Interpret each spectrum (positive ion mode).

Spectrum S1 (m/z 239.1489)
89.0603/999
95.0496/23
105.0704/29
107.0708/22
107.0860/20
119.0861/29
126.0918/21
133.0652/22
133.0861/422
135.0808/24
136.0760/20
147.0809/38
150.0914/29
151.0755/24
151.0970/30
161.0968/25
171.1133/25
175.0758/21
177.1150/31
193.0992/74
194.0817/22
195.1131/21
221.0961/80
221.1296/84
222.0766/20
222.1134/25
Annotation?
[M+H]+ of C10H22O6, probably pentaethylene glycol, OCCOCCOCCOCCOCCO. Likely class: Organooxygen compounds. tR 2.4 min.
Peaks: 89.0603: C4H9O2+ (*CCOCCO)
Possible structures for C10H22O6 [M+H]+ (probability): 0.76 pentaethylene glycol, OCCOCCOCCOCCOCCO | 0.24 other

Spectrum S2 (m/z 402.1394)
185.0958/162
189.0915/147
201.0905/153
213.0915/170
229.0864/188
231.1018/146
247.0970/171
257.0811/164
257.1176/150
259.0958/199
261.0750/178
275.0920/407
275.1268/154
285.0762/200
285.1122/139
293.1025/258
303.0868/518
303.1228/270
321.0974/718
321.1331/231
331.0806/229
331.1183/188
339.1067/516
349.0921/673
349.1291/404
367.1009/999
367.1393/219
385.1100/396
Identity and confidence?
Likely formula C17H20O10 ([M+NH4]+, ion C17H24NO10+). tR 2.4 min.
Peaks: 349.0921: C17H17O8+ | 321.0974: C16H17O7+ | 303.0868: C16H15O6+ | 293.1025: C15H17O6+ | 285.0762: C16H13O5+ | 275.0920: C15H15O5+ | 257.1176: C16H17O3+ | 257.0811: C15H13O4+ | 247.0970: C14H15O4+ | 231.1018: C14H15O3+ | 229.0864: C14H13O3+ | 213.0915: C14H13O2+ | 201.0905: C13H13O2+ | 189.0915: C12H13O2+ | 185.0958: C13H13O+

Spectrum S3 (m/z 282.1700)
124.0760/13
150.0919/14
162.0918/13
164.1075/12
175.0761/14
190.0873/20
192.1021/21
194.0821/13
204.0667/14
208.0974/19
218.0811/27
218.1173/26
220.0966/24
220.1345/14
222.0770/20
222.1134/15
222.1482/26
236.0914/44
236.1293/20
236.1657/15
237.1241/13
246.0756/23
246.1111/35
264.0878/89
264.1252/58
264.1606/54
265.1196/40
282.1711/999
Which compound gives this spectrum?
Likely formula C15H23NO4 ([M+H]+, ion C15H24NO4+). tR 2.5 min.
Peaks: 282.1711: C15H24NO4+ precursor | 264.1606: C15H22NO3+ | 236.1657: C14H22NO2+ | 236.1293: C13H18NO3+ | 222.1134: C12H16NO3+ | 220.1345: C13H18NO2+ | 220.0966: C12H14NO3+ | 218.1173: C13H16NO2+ | 208.0974: C11H14NO3+ | 194.0821: C10H12NO3+ | 192.1021: C11H14NO2+ | 164.1075: C10H14NO+ | 162.0918: C10H12NO+ | 150.0919: C9H12NO+ | 124.0760: C7H10NO+

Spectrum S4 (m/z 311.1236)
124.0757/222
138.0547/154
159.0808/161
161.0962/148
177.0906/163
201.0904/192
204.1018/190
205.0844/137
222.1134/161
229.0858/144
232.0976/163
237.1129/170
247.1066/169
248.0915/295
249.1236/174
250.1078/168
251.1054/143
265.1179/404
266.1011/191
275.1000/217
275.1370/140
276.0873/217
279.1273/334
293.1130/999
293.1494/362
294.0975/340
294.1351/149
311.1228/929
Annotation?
Likely formula C14H18N2O6 ([M+H]+, ion C14H19N2O6+). tR 2.3 min.
Peaks: 311.1228: C14H19N2O6+ precursor | 294.0975: C14H16NO6+ | 293.1130: C14H17N2O5+ | 276.0873: C14H14NO5+ | 265.1179: C13H17N2O4+ | 250.1078: C13H16NO4+ | 249.1236: C13H17N2O3+ | 248.0915: C13H14NO4+ | 237.1129: C13H17O4+ | 232.0976: C13H14NO3+ | 222.1134: C12H16NO3+ | 204.1018: C12H14NO2+ | 201.0904: C13H13O2+ | 177.0906: C11H13O2+ | 161.0962: C11H13O+ | 159.0808: C11H11O+ | 138.0547: C7H8NO2+ | 124.0757: C7H10NO+

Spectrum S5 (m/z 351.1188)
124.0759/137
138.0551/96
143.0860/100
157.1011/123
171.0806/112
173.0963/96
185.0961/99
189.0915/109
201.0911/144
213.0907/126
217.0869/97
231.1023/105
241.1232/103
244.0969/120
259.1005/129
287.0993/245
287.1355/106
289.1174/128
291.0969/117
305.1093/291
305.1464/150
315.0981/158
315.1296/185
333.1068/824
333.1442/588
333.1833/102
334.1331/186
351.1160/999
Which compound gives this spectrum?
Precursor loses 2 H2O to 315.0981. Small ions: 143.0860 C11H11+, 138.0551 C7H8NO2+, 124.0759 C7H10NO+. tR 2.4 min.

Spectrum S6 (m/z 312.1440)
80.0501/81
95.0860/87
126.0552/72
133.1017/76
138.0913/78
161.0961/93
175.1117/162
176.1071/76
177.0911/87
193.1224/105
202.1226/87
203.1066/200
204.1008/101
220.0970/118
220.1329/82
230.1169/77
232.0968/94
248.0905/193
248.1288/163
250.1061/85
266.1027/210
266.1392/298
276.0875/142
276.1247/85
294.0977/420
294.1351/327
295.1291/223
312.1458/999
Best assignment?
Likely formula C15H21NO6 ([M+H]+, ion C15H22NO6+). tR 2.5 min.
Peaks: 312.1458: C15H22NO6+ precursor | 294.1351: C15H20NO5+ | 266.1392: C14H20NO4+ | 266.1027: C13H16NO5+ | 248.1288: C14H18NO3+ | 232.0968: C13H14NO3+ | 220.1329: C13H18NO2+ | 220.0970: C12H14NO3+ | 203.1066: C13H15O2+ | 202.1226: C13H16NO+ | 193.1224: C12H17O2+ | 177.0911: C11H13O2+ | 176.1071: C11H14NO+ | 175.1117: C12H15O+ | 161.0961: C11H13O+ | 138.0913: C8H12NO+ | 126.0552: C6H8NO2+ | 95.0860: C7H11+ | 80.0501: C5H6N+

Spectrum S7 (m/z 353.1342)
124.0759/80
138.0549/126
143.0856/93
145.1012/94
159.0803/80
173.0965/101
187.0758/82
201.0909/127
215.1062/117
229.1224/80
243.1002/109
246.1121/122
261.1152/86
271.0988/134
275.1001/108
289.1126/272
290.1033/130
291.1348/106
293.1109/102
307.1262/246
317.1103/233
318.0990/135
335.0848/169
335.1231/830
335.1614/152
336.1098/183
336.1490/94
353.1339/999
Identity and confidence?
Tentative composition C16H21N2O7+. tR 2.5 min.

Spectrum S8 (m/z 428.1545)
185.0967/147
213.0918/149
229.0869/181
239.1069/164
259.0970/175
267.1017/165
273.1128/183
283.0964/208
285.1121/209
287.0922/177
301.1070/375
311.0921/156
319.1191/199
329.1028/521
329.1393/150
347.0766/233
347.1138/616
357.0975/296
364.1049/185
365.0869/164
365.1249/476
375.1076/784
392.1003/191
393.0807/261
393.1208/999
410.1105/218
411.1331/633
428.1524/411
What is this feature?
Likely formula C19H22O10 ([M+NH4]+, ion C19H26NO10+). tR 2.5 min.
Peaks: 428.1524: C19H26NO10+ precursor | 375.1076: C19H19O8+ | 365.1249: C18H21O8+ | 365.0869: C17H17O9+ | 357.0975: C19H17O7+ | 347.1138: C18H19O7+ | 347.0766: C17H15O8+ | 329.1028: C18H17O6+ | 319.1191: C17H19O6+ | 311.0921: C18H15O5+ | 301.1070: C17H17O5+ | 287.0922: C16H15O5+ | 285.1121: C17H17O4+ | 283.0964: C17H15O4+ | 273.1128: C16H17O4+ | 267.1017: C17H15O3+ | 259.0970: C15H15O4+ | 239.1069: C16H15O2+ | 229.0869: C14H13O3+ | 213.0918: C14H13O2+ | 185.0967: C13H13O+

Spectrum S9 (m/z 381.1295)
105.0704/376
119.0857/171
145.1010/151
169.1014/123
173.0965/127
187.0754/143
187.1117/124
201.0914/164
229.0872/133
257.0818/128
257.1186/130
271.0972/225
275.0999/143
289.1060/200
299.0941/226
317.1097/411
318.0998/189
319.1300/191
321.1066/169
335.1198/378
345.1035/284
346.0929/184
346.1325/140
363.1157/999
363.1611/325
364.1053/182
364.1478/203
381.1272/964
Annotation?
Precursor loses H2O + NH3 to 346.0929. Small ions: 169.1014 C13H13+, 119.0857 C9H11+, 105.0704 C8H9+. tR 2.3 min.

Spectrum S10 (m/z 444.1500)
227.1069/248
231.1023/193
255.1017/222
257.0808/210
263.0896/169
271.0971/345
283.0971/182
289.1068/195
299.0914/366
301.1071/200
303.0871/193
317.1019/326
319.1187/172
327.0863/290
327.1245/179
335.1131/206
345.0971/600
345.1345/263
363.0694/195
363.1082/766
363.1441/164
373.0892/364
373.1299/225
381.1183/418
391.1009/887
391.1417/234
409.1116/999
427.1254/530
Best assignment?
Likely formula C19H22O11 ([M+NH4]+, ion C19H26NO11+). tR 2.4 min.
Peaks: 427.1254: C19H23O11+ | 381.1183: C18H21O9+ | 363.1082: C18H19O8+ | 345.0971: C18H17O7+ | 335.1131: C17H19O7+ | 327.0863: C18H15O6+ | 319.1187: C17H19O6+ | 317.1019: C17H17O6+ | 303.0871: C16H15O6+ | 301.1071: C17H17O5+ | 299.0914: C17H15O5+ | 289.1068: C16H17O5+ | 283.0971: C17H15O4+ | 271.0971: C16H15O4+ | 255.1017: C16H15O3+ | 231.1023: C14H15O3+ | 227.1069: C15H15O2+

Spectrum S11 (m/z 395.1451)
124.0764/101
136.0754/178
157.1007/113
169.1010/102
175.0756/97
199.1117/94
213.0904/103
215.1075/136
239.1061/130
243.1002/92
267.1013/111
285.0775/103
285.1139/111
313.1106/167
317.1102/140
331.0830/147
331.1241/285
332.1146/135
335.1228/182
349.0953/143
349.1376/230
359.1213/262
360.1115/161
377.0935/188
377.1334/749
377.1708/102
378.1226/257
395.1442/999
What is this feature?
Small ions: 169.1010 C13H13+, 124.0764 C7H10NO+. tR 2.3 min.

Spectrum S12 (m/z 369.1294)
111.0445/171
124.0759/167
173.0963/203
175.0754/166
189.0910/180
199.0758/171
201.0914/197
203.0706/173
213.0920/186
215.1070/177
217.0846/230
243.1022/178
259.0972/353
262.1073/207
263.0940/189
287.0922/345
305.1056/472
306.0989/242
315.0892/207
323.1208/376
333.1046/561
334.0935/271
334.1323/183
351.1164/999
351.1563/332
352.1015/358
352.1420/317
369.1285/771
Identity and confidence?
Precursor loses H2O + NH3 to 334.0935. Small ions: 124.0759 C7H10NO+, 111.0445 C6H7O2+. tR 2.3 min.

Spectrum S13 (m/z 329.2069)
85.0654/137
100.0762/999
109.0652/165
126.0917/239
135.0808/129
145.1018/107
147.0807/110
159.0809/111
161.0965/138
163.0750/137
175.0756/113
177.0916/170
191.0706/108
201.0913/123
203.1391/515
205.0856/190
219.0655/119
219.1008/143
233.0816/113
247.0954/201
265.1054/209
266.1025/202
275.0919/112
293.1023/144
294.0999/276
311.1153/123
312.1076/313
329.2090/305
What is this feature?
Tentative composition C16H29N2O5+. This scan alone may not settle the call. tR 2.5 min.
Peaks: 329.2090: C16H29N2O5+ precursor | 203.1391: C9H19N2O3+ | 201.0913: C13H13O2+ | 177.0916: C11H13O2+ | 175.0756: C11H11O2+ | 163.0750: C10H11O2+ | 161.0965: C11H13O+ | 159.0809: C11H11O+ | 147.0807: C10H11O+ | 135.0808: C9H11O+ | 126.0917: C7H12NO+ | 109.0652: C7H9O+ | 100.0762: C5H10NO+ | 85.0654: C5H9O+

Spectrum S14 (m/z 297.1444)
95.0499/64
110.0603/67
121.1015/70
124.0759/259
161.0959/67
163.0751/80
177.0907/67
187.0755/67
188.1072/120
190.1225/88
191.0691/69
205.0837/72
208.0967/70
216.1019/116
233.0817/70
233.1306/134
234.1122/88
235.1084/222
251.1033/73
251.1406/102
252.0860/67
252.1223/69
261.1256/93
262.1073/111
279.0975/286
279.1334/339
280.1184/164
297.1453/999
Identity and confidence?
Ion formula C14H21N2O5+; adduct and structure open. tR 2.4 min.
Peaks: 297.1453: C14H21N2O5+ precursor | 280.1184: C14H18NO5+ | 262.1073: C14H16NO4+ | 251.1033: C12H15N2O4+ | 235.1084: C12H15N2O3+ | 234.1122: C13H16NO3+ | 233.0817: C13H13O4+ | 216.1019: C13H14NO2+ | 208.0967: C11H14NO3+ | 190.1225: C12H16NO+ | 188.1072: C12H14NO+ | 187.0755: C12H11O2+ | 177.0907: C11H13O2+ | 163.0751: C10H11O2+ | 161.0959: C11H13O+ | 124.0759: C7H10NO+ | 121.1015: C9H13+ | 110.0603: C6H8NO+ | 95.0499: C6H7O+

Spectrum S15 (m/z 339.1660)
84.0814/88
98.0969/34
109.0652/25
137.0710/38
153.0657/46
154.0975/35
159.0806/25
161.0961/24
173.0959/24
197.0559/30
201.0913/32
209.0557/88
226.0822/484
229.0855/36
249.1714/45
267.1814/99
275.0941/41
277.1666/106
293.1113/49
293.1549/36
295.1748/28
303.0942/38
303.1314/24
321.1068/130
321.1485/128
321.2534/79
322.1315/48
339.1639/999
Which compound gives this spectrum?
Small ions: 154.0975 C7H12N3O+, 153.0657 C7H9N2O2+, 137.0710 C7H9N2O+, 109.0652 C7H9O+, 98.0969 C6H12N+, 84.0814 C5H10N+. Commonly read as 84.0814 (lysine or pipecolate immonium), though other structures fit. Candidate ion formulas, none certain: C15H23N4O5+ 0.19. tR 2.5 min.

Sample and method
Source given for the study: environmental samples
Mass spectrometer: Q Exactive
Preparation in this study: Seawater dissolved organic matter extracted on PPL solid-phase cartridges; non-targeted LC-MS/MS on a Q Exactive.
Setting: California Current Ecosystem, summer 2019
Extract: PPL solid-phase extraction
Material: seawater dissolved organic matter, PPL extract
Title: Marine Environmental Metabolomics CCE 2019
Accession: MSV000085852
